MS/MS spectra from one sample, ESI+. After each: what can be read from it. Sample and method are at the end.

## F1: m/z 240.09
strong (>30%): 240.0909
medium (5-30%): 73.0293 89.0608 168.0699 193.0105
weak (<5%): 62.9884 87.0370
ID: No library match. No formula scored well. Small ions: 89.0608 C4H9O2+, 73.0293 C3H5O2+. tR 9 s.

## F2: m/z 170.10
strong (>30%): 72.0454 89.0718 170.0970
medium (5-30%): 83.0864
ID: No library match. No formula scored well. Small ions: 83.0864 C6H11+. tR 9 s.

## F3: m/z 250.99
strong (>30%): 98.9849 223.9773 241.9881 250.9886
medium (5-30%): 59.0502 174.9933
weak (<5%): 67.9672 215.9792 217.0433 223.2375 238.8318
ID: Likely inorganic or metal-containing ion. (p = 0.80). tR 16 s.

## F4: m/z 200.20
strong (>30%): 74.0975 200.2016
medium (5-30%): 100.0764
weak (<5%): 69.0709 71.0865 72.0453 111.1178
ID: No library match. No formula scored well. Small ions: 111.1178 C8H15+, 100.0764 C5H10NO+, 74.0975 C4H12N+. tR 17 s.

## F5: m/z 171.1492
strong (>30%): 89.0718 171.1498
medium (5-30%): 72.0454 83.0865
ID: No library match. No formula scored well. Small ions: 89.0718 C3H9N2O+, 83.0865 C6H11+, 72.0454 C3H6NO+. tR 23 s.

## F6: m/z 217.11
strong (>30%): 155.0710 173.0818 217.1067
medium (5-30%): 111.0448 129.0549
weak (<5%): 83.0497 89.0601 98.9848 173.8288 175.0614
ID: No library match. No formula scored well. Small ions: 83.0497 C5H7O+. tR 30 s.

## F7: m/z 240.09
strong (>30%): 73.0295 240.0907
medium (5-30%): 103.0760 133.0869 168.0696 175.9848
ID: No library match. No formula scored well. Small ions: 133.0869 C6H13O3+, 103.0760 C5H11O2+, 73.0295 C3H5O2+. tR 31 s.

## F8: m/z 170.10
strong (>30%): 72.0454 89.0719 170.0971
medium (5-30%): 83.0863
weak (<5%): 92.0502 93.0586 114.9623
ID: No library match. No formula scored well. Small ions: 83.0863 C6H11+. tR 32 s.

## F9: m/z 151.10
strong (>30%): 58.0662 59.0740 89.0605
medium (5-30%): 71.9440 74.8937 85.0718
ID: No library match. No formula scored well. Small ions: 58.0662 C3H8N+. tR 42 s.

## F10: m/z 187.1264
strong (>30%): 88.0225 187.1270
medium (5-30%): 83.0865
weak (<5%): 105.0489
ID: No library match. No formula scored well. Small ions: 83.0865 C6H11+. tR 46 s.

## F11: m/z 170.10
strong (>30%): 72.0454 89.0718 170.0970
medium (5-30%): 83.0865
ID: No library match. No formula scored well. Small ions: 83.0865 C6H11+. tR 53 s.

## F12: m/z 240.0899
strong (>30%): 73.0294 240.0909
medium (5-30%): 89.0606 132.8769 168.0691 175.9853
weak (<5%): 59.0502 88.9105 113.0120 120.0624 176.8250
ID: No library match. No formula scored well. Small ions: 89.0606 C4H9O2+, 73.0294 C3H5O2+. tR 54 s.

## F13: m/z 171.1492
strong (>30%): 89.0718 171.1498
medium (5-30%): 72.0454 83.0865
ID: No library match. No formula scored well. Small ions: 89.0718 C3H9N2O+, 83.0865 C6H11+, 72.0454 C3H6NO+. tR 54 s.

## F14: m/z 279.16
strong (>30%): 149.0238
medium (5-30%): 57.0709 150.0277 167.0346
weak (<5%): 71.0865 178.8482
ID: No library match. No formula scored well. Small ions: 57.0709 C4H9+. tR 58 s.

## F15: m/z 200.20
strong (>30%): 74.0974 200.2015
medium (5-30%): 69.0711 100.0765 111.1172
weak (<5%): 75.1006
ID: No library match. No formula scored well. Small ions: 111.1172 C8H15+, 100.0765 C5H10NO+, 74.0974 C4H12N+. tR 60 s.

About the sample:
Organism or sample type: Geodermatophilaceae_bacterium
MS platform: Q Exactive
Preparation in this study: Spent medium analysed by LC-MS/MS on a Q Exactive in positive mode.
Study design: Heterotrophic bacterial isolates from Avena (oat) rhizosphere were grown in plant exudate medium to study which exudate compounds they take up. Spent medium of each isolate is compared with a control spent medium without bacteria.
Material: spent medium
Strain: URHA0031
Treatment: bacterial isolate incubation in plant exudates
Method: Q Exactive, positive mode, LC-MS/MS
Title: Avena isolates exudates uptake
